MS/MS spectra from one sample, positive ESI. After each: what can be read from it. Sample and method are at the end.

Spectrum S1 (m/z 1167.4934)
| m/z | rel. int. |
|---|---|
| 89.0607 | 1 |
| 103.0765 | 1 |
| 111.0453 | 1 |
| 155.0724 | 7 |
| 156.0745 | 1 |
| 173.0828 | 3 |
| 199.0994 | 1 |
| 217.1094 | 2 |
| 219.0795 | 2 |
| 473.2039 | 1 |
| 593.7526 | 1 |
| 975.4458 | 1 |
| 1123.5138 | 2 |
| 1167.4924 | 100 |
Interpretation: Small ions: 111.0453 C6H7O2+, 103.0765 C5H11O2+, 89.0607 C4H9O2+. Observed at 5.8 min.

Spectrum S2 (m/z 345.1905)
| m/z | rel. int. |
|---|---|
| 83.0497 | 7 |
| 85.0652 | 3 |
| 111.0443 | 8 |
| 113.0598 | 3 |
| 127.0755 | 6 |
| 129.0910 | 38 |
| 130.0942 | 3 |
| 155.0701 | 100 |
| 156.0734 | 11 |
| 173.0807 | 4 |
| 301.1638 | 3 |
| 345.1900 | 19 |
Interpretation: Candidate ion formulas, none certain: C17H29O7+, score 0.67. If right, neutral C17H28O7, [M+H]+. Under C17H29O7+: fragment formulas: 173.0807 C8H13O4+, 129.0910 C7H13O2+, 127.0755 C7H11O2+, 111.0443 C6H7O2+, 83.0497 C5H7O+. Observed at 5.7 min.

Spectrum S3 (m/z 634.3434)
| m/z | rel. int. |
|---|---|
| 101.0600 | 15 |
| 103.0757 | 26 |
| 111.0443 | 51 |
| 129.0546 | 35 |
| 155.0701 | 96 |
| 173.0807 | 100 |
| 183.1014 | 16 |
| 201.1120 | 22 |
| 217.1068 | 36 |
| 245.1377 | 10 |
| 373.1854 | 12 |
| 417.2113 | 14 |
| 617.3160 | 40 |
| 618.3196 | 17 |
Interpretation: Neutral losses: NH3 to 617.3160. Candidate ion formulas, none certain: C34H49N3NaO7+, score 0.09. Observed at 5.7 min.

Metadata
Organism or sample type: Homo sapiens
Instrument: Q Exactive
Study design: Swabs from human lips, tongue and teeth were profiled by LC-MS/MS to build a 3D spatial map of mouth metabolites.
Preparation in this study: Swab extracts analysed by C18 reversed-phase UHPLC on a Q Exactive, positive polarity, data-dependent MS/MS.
Material: mouth swab
Method: C18 RP-UHPLC, Q Exactive, positive mode
Study: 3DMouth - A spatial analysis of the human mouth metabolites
Keywords: Human, Swab, Mouth, Teeth
Repository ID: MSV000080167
